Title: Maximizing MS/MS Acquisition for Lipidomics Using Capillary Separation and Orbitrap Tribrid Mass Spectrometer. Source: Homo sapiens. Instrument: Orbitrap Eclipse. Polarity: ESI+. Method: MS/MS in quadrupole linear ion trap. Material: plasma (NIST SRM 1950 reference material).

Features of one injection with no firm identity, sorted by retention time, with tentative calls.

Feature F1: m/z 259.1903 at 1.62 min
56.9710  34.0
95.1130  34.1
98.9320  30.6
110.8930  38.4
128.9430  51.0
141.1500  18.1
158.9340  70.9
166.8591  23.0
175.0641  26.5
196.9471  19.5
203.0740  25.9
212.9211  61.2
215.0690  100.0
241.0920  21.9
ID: Best ion formula, uncertain: C14H27O4+. Much of the strong signal is not assigned to this ion.

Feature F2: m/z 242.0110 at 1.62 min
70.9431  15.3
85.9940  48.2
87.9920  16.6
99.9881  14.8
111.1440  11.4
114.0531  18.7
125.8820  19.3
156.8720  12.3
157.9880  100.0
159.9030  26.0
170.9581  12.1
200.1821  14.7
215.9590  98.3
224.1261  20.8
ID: Not annotated.

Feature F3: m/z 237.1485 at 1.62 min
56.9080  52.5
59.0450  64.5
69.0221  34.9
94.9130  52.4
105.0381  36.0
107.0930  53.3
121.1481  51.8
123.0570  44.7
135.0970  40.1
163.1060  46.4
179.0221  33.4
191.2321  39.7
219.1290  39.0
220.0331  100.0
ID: Best ion formula, uncertain: C14H21O3+. A better scan would help confirm this. Much of the strong signal is not assigned to this ion.

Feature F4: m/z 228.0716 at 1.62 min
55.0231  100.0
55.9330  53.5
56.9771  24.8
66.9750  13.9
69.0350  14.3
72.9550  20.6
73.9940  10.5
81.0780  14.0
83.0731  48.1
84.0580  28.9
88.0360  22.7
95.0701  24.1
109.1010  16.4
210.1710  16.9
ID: Unknown.

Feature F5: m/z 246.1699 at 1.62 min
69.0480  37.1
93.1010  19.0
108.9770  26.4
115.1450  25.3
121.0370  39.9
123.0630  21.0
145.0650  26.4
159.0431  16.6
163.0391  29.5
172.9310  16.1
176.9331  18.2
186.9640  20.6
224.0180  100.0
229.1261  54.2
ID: Best ion formula, uncertain: C12H24NO4+. Much of the strong signal is not assigned to this ion.

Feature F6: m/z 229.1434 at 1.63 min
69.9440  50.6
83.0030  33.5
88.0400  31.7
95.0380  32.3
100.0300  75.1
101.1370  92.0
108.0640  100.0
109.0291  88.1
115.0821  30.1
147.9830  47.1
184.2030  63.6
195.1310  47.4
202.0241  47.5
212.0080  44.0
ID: Best ion formula, uncertain: C12H21O4+. This ion alone may not settle the call. Much of the strong signal is not assigned to this ion.

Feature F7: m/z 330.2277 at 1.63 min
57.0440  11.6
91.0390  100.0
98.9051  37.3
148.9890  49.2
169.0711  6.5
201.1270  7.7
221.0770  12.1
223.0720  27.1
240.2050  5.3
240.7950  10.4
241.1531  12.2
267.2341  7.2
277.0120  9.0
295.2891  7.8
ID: Best ion formula, uncertain: C17H32NO5+. Much of the strong signal is not assigned to this ion.

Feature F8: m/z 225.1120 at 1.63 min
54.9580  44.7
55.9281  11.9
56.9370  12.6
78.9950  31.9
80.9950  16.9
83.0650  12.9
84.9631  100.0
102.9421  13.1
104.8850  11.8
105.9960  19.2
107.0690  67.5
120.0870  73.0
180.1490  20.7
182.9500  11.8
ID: The ion is C12H17O4+. A better scan would help confirm this. Much of the strong signal is not assigned to this ion.
